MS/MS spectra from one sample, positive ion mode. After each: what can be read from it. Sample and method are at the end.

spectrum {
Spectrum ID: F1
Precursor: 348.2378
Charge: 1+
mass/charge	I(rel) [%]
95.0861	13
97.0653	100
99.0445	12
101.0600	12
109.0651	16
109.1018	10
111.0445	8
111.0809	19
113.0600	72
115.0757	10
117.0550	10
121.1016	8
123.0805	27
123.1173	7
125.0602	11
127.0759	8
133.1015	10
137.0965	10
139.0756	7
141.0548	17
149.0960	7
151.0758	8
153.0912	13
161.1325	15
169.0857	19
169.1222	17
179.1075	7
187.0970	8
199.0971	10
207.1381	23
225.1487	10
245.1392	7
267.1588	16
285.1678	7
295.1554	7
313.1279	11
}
Likely formula C17H30O6 ([M+NH4]+, ion C17H34NO6+). It comes off at 5.2 min.
Annotated peaks: 95.0861: C7H11+ | 97.0653: C6H9O+ | 99.0445: C5H7O2+ | 101.0600: C5H9O2+ | 109.0651: C7H9O+ | 109.1018: C8H13+ | 111.0445: C6H7O2+ | 111.0809: C7H11O+ | 113.0600: C6H9O2+ | 115.0757: C6H11O2+ | 117.0550: C5H9O3+ | 123.1173: C9H15+ | 125.0602: C7H9O2+ | 127.0759: C7H11O2+ | 139.0756: C8H11O2+ | 141.0548: C7H9O3+ | 149.0960: C10H13O+ | 151.0758: C9H11O2+ | 153.0912: C9H13O2+ | 161.1325: C12H17+ | 169.0857: C9H13O3+ | 169.1222: C10H17O2+ | 179.1075: C11H15O2+ | 187.0970: C9H15O4+ | 245.1392: C12H21O5+ | 267.1588: C15H23O4+ (loss of C2H11NO2)

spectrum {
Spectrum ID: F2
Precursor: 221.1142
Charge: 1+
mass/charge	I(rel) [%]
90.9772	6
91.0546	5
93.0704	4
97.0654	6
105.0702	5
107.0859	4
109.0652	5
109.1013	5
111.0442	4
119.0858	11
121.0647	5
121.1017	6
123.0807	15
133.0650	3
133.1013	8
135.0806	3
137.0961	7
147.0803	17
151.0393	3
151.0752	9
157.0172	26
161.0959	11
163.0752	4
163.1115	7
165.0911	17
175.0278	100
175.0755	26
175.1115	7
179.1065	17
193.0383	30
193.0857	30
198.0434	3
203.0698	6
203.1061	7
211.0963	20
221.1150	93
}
Tentative composition C11H18NaO3+. This spectrum alone may not be enough to confirm it. Some main peaks are unassigned, so the spectrum may be mixed. It comes off at 5.2 min.

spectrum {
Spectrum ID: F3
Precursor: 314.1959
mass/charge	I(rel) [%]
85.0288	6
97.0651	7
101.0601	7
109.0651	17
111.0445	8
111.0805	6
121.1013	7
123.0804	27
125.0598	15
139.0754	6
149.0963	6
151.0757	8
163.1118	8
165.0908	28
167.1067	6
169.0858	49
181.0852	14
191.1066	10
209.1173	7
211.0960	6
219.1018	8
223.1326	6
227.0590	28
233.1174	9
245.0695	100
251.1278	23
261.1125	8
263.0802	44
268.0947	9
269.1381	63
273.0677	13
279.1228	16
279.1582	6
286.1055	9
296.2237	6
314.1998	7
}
Tentative composition C16H28NO5+. It comes off at 5.2 min.

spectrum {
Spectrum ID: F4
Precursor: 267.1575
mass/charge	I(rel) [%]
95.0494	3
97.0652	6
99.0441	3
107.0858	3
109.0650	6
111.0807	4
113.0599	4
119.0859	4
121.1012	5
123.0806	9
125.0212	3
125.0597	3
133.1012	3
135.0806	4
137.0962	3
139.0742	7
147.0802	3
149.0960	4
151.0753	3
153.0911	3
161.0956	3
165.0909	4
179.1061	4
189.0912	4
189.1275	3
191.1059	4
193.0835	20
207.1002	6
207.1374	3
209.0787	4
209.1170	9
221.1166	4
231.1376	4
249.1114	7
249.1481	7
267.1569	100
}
Tentative composition C13H24NaO4+. This spectrum alone may not be enough to confirm it. It comes off at 5.1 min.
Annotated peaks: 95.0494: C6H7O+ | 97.0652: C6H9O+ | 99.0441: C5H7O2+ | 107.0858: C8H11+ | 109.0650: C7H9O+ | 111.0807: C7H11O+ | 113.0599: C6H9O2+ | 119.0859: C9H11+ | 125.0212: C4H6NaO3+ | 125.0597: C7H9O2+ | 139.0742: C6H12NaO2+ | 147.0802: C10H11O+ | 149.0960: C10H13O+ | 153.0911: C9H13O2+ | 165.0909: C10H13O2+ | 189.1275: C13H17O+ (loss of H7NaO3) | 193.0835: C9H14NaO3+ (loss of C4H10O) | 207.1002: C10H16NaO3+ (loss of C3H8O) | 209.0787: C9H14NaO4+ (loss of C4H10) | 267.1569: precursor

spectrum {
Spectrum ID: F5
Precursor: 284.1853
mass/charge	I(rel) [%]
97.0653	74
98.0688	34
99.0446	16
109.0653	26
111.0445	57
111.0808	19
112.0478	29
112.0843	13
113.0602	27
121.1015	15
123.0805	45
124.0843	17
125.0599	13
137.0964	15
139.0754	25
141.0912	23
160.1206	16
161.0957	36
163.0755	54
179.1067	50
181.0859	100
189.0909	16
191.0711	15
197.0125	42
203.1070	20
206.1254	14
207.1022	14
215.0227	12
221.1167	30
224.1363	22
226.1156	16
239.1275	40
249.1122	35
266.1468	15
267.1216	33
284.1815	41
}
Tentative composition C15H26NO4+. It comes off at 5.0 min.
Annotated peaks: 97.0653: C6H9O+ | 99.0446: C5H7O2+ | 109.0653: C7H9O+ | 111.0445: C6H7O2+ | 111.0808: C7H11O+ | 113.0602: C6H9O2+ | 125.0599: C7H9O2+ | 139.0754: C8H11O2+ | 141.0912: C8H13O2+ | 179.1067: C11H15O2+ | 181.0859: C10H13O3+ | 189.0909: C12H13O2+ (loss of C3H13NO2) | 203.1070: C13H15O2+ (loss of C2H11NO2) | 207.1022: C12H15O3+ (loss of C3H11NO) | 239.1275: C13H19O4+ (loss of C2H7N)

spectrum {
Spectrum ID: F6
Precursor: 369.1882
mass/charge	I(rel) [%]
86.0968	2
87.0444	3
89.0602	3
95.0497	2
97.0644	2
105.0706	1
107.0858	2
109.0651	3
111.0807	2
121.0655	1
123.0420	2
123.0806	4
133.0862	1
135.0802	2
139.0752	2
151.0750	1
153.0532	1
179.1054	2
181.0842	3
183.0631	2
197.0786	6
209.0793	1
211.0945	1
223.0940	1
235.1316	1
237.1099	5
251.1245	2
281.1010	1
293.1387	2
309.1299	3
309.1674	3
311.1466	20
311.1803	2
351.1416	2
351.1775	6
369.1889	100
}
Mass differences fit C2H4O2 to 309.1674. Fragments with one fitting formula: 121.0655 C8H9O+, 111.0807 C7H11O+, 109.0651 C7H9O+, 107.0858 C8H11+, 105.0706 C8H9+, 95.0497 C6H7O+, 89.0602 C4H9O2+, 87.0444 C4H7O2+, 86.0968 C5H12N+. It comes off at 5.0 min.

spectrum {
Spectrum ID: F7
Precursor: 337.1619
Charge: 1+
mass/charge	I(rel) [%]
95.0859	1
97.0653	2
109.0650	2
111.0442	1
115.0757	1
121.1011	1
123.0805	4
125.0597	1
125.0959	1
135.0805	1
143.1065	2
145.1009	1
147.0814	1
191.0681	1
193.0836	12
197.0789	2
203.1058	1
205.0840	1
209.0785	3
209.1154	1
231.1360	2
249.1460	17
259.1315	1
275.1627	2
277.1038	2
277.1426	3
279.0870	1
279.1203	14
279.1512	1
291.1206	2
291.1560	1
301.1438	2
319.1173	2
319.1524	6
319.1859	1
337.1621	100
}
Likely formula C16H26O6 ([M+Na]+, ion C16H26NaO6+). It comes off at 5.1 min.
Annotated peaks: 95.0859: C7H11+ | 97.0653: C6H9O+ | 109.0650: C7H9O+ | 111.0442: C6H7O2+ | 115.0757: C6H11O2+ | 125.0597: C7H9O2+ | 125.0959: C8H13O+ | 143.1065: C8H15O2+ | 145.1009: C11H13+ | 147.0814: C10H11O+ | 191.0681: C9H12NaO3+ | 193.0836: C9H14NaO3+ | 197.0789: C8H14NaO4+ | 203.1058: C11H16NaO2+ | 205.0840: C10H14NaO3+ | 209.0785: C9H14NaO4+ | 209.1154: C10H18NaO3+ | 231.1360: C13H20NaO2+ | 249.1460: C13H22NaO3+ (loss of C3H4O3) | 259.1315: C14H20NaO3+ (loss of C2H6O3) | 275.1627: C15H24NaO3+ (loss of CH2O3) | 277.1426: C14H22NaO4+ (loss of C2H4O2) | 279.1203: C13H20NaO5+ (loss of C3H6O) | 291.1206: C14H20NaO5+ (loss of C2H6O) | 319.1524: C16H24NaO5+ (loss of H2O) | 337.1621: precursor

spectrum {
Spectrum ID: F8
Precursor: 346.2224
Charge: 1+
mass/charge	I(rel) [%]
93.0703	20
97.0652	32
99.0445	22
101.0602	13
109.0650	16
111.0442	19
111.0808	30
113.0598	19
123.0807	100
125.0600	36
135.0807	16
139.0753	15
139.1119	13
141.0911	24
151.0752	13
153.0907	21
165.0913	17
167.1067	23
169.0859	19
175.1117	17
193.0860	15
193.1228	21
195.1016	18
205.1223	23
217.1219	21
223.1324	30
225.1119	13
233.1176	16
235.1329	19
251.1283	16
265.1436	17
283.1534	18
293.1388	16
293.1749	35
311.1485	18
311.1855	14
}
Likely formula C17H28O6 ([M+NH4]+, ion C17H32NO6+). It comes off at 4.9 min.
Annotated peaks: 93.0703: C7H9+ | 97.0652: C6H9O+ | 99.0445: C5H7O2+ | 101.0602: C5H9O2+ | 109.0650: C7H9O+ | 111.0442: C6H7O2+ | 111.0808: C7H11O+ | 113.0598: C6H9O2+ | 125.0600: C7H9O2+ | 139.0753: C8H11O2+ | 139.1119: C9H15O+ | 141.0911: C8H13O2+ | 151.0752: C9H11O2+ | 153.0907: C9H13O2+ | 165.0913: C10H13O2+ | 167.1067: C10H15O2+ | 169.0859: C9H13O3+ | 175.1117: C12H15O+ | 233.1176: C14H17O3+ | 235.1329: C14H19O3+ | 251.1283: C14H19O4+ (loss of C3H13NO2) | 265.1436: C15H21O4+ (loss of C2H11NO2) | 293.1749: C17H25O4+ (loss of 2 H2O + NH3) | 311.1855: C17H27O5+ (loss of H2O + NH3)

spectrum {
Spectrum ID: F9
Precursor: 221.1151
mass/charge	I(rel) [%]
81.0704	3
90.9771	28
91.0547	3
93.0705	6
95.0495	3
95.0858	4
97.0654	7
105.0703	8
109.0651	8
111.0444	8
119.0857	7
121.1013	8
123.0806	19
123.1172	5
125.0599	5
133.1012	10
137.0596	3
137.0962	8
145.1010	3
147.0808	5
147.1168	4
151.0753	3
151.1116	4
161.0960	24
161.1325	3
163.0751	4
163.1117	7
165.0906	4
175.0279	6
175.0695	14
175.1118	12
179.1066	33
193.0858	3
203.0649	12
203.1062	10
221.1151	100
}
Tentative composition C11H18NaO3+. This spectrum alone may not be enough to confirm it. It comes off at 5.1 min.
Annotated peaks: 81.0704: C6H9+ | 91.0547: C7H7+ | 93.0705: C7H9+ | 95.0495: C6H7O+ | 95.0858: C7H11+ | 97.0654: C6H9O+ | 105.0703: C8H9+ | 109.0651: C7H9O+ | 111.0444: C6H7O2+ | 119.0857: C9H11+ | 123.1172: C9H15+ (loss of C2H3NaO3) | 125.0599: C7H9O2+ (loss of C4H9NaO) | 137.0596: C8H9O2+ (loss of C3H9NaO) | 145.1010: C11H13+ (loss of H5NaO3) | 147.0808: C10H11O+ (loss of CH7NaO2) | 147.1168: C11H15+ (loss of H3NaO3) | 151.0753: C9H11O2+ (loss of C2H7NaO) | 151.1116: C10H15O+ (loss of CH3NaO2) | 161.0960: C11H13O+ (loss of H5NaO2) | 163.1117: C11H15O+ (loss of H3NaO2) | 165.0906: C10H13O2+ (loss of CH5NaO) | 179.1066: C11H15O2+ (loss of H3NaO) | 221.1151: precursor

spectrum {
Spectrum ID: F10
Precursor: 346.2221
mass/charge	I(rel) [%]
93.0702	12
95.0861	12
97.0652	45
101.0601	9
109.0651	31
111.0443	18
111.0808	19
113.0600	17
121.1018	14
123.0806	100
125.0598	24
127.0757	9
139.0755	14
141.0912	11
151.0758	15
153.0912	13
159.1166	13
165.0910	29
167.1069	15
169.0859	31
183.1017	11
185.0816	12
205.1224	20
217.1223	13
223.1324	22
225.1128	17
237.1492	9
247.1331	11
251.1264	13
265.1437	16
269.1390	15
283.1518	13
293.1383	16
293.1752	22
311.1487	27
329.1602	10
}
Tentative composition C17H32NO6+. It comes off at 5.3 min.
Annotated peaks: 93.0702: C7H9+ | 95.0861: C7H11+ | 97.0652: C6H9O+ | 101.0601: C5H9O2+ | 109.0651: C7H9O+ | 111.0443: C6H7O2+ | 111.0808: C7H11O+ | 113.0600: C6H9O2+ | 125.0598: C7H9O2+ | 127.0757: C7H11O2+ | 139.0755: C8H11O2+ | 141.0912: C8H13O2+ | 151.0758: C9H11O2+ | 153.0912: C9H13O2+ | 159.1166: C12H15+ | 165.0910: C10H13O2+ | 167.1069: C10H15O2+ | 169.0859: C9H13O3+ | 183.1017: C10H15O3+ | 185.0816: C9H13O4+ | 217.1223: C14H17O2+ | 237.1492: C14H21O3+ | 247.1331: C15H19O3+ (loss of C2H13NO3) | 265.1437: C15H21O4+ (loss of C2H11NO2) | 269.1390: C14H21O5+ (loss of C3H11NO) | 293.1752: C17H25O4+ (loss of 2 H2O + NH3)

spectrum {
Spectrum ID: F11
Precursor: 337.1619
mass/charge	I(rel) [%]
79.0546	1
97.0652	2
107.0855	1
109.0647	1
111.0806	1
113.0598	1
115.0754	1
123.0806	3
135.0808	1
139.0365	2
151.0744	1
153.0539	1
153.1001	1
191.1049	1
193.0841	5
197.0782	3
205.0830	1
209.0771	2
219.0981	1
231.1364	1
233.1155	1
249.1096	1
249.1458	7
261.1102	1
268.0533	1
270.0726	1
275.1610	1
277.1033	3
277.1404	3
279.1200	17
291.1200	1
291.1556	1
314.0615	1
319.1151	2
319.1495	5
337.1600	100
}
Fragments with one fitting formula: 113.0598 C6H9O2+, 107.0855 C8H11+, 97.0652 C6H9O+, 79.0546 C6H7+. It comes off at 5.2 min.

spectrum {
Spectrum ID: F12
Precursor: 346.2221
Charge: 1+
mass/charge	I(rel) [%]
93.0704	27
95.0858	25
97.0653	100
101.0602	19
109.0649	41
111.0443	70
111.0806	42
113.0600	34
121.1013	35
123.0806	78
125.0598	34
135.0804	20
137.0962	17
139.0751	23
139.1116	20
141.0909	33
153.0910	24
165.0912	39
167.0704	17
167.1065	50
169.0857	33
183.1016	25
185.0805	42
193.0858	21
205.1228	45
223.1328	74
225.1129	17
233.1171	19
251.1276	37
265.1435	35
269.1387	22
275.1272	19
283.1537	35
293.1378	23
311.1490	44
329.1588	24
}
Likely formula C17H28O6 ([M+NH4]+, ion C17H32NO6+). It comes off at 5.1 min.
Annotated peaks: 93.0704: C7H9+ | 95.0858: C7H11+ | 97.0653: C6H9O+ | 101.0602: C5H9O2+ | 109.0649: C7H9O+ | 111.0443: C6H7O2+ | 111.0806: C7H11O+ | 113.0600: C6H9O2+ | 125.0598: C7H9O2+ | 139.0751: C8H11O2+ | 139.1116: C9H15O+ | 141.0909: C8H13O2+ | 153.0910: C9H13O2+ | 165.0912: C10H13O2+ | 167.0704: C9H11O3+ | 167.1065: C10H15O2+ | 169.0857: C9H13O3+ | 183.1016: C10H15O3+ | 185.0805: C9H13O4+ | 233.1171: C14H17O3+ | 251.1276: C14H19O4+ (loss of C3H13NO2) | 265.1435: C15H21O4+ (loss of C2H11NO2) | 269.1387: C14H21O5+ (loss of C3H11NO) | 283.1537: C15H23O5+ (loss of C2H9NO)

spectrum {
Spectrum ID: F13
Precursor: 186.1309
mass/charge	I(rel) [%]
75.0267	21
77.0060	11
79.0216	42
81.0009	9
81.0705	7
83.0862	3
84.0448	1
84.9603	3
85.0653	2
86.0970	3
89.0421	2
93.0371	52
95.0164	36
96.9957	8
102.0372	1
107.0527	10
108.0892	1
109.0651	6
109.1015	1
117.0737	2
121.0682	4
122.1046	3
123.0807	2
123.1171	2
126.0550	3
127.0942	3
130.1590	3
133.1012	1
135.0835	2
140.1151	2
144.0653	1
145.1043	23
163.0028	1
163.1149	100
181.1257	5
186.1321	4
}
Fragments with one fitting formula: 81.0705 C6H9+. It comes off at 5.2 min.

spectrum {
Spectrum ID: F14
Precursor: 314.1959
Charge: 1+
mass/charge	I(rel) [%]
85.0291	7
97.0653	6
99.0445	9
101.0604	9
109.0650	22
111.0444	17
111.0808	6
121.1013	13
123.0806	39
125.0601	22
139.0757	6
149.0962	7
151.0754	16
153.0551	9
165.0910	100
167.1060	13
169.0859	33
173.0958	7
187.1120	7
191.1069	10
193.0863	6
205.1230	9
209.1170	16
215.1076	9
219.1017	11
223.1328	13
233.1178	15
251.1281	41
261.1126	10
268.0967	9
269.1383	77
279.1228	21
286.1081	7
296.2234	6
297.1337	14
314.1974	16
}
Likely formula C16H24O5 ([M+NH4]+, ion C16H28NO5+). It comes off at 5.0 min.
Annotated peaks: 85.0291: C4H5O2+ | 97.0653: C6H9O+ | 99.0445: C5H7O2+ | 101.0604: C5H9O2+ | 109.0650: C7H9O+ | 111.0444: C6H7O2+ | 111.0808: C7H11O+ | 125.0601: C7H9O2+ | 139.0757: C8H11O2+ | 149.0962: C10H13O+ | 151.0754: C9H11O2+ | 153.0551: C8H9O3+ | 165.0910: C10H13O2+ | 169.0859: C9H13O3+ | 187.1120: C13H15O+ | 205.1230: C13H17O2+ | 209.1170: C12H17O3+ | 215.1076: C14H15O2+ (loss of C2H13NO3) | 219.1017: C13H15O3+ (loss of C3H13NO2) | 223.1328: C13H19O3+ (loss of C3H9NO2) | 233.1178: C14H17O3+ (loss of C2H11NO2) | 251.1281: C14H19O4+ (loss of C2H9NO) | 269.1383: C14H21O5+ (loss of C2H7N) | 314.1974: precursor

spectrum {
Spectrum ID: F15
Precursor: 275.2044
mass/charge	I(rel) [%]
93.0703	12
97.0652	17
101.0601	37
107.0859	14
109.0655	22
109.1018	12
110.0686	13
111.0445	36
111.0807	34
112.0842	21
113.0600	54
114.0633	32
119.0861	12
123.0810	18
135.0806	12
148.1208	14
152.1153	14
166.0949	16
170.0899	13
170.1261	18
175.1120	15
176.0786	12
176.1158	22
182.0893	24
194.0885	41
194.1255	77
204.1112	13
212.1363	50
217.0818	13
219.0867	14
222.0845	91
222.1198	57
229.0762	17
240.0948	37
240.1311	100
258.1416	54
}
Fragments with one fitting formula: 101.0601 C5H9O2+. It comes off at 5.1 min.

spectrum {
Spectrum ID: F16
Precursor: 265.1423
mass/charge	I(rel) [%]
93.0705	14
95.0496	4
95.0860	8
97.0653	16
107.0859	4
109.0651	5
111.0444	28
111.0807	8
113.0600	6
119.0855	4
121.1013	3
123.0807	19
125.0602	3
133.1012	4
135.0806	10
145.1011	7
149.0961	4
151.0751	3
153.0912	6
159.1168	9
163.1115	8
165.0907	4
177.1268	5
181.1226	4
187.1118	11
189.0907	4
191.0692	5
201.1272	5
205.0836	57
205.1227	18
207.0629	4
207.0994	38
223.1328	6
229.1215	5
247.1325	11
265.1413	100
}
Mass differences fit H2O to 247.1325, C2H2O to 223.1328, C2H4O2 to 205.1227. Fragments with one fitting formula: 159.1168 C12H15+, 145.1011 C11H13+, 125.0602 C7H9O2+, 119.0855 C9H11+, 113.0600 C6H9O2+, 111.0807 C7H11O+, 111.0444 C6H7O2+, 109.0651 C7H9O+, 107.0859 C8H11+, 97.0653 C6H9O+, 95.0860 C7H11+, 95.0496 C6H7O+, 93.0705 C7H9+. It comes off at 5.0 min.

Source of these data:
Mass spectrometer: Q Exactive
Sample: method: IODA acquisition, positive mode; run type: blank
Study: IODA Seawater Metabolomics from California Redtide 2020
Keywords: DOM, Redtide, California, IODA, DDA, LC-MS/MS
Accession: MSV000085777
